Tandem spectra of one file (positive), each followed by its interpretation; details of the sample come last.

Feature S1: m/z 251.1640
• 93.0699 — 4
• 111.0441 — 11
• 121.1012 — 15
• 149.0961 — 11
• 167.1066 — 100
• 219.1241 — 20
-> C15H23O3+; most likely C15H22O3 as [M+H]+. No structure assigned. Retention 5.9 min.
Peak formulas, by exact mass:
167.1066: C10H15O2+
149.0961: C10H13O+
121.1012: C9H13+
111.0441: C6H7O2+

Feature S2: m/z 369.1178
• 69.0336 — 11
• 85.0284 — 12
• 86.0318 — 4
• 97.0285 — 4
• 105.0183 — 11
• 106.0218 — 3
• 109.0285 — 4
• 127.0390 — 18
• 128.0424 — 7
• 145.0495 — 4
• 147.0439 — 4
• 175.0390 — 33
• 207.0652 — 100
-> Tentatively Sinapoylhexoside, COc1cc(C=CC(=O)OC2OC(CO)C(O)C(O)C2O)cc(OC)c1O or a related isomer (C17H22O10, [M+H-H2O]+). Retention 6.2 min.
Candidates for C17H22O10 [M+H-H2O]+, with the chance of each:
Sinapic acid O-glucoside, COc1cc(C=CC(=O)O)cc(OC)c1OC1OC(CO)C(O)C(O)C1O, p=17%
Sinapoylhexoside, COc1cc(C=CC(=O)OC2OC(CO)C(O)C(O)C2O)cc(OC)c1O, p=13%
COc1cc(C=CC(=O)OCC(O)C(O)C(O)C(O)C=O)cc(OC)c1O, p=5%
COc1cc(C=CC(=O)OC2C(O)C(O)OC(CO)C2O)cc(OC)c1O, p=4%
something else, p=61%
Peak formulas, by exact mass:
207.0652: C11H11O4+
175.0390: C10H7O3+
147.0439: C9H7O2+
145.0495: C6H9O4+
127.0390: C6H7O3+
105.0183: C3H5O4+
97.0285: C5H5O2+
85.0284: C4H5O2+
69.0336: C4H5O+

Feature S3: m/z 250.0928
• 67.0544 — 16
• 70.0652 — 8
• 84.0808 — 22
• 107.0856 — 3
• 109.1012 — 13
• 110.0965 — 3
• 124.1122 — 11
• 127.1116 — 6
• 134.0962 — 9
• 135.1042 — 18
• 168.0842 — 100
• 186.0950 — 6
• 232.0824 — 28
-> C10H20NO2S2+; most likely C10H19NO2S2 as [M+H]+. No structure assigned. Retention 6.2 min.
Peak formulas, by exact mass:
232.0824: C10H18NOS2+
186.0950: C9H16NOS+
168.0842: C9H14NS+
135.1042: C9H13N+•
134.0962: C9H12N+
127.1116: C8H15O+
124.1122: C8H14N+
109.1012: C8H13+
84.0808: C5H10N+
70.0652: C4H8N+
67.0544: C5H7+

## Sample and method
Species: Arabidopsis thaliana
MS platform: Q Exactive
Genotype: tt4-2 mutant expressing kava SPS1
Title: Expression of kava SPS1, SPS2, and CHS in Arabidopsis thaliana
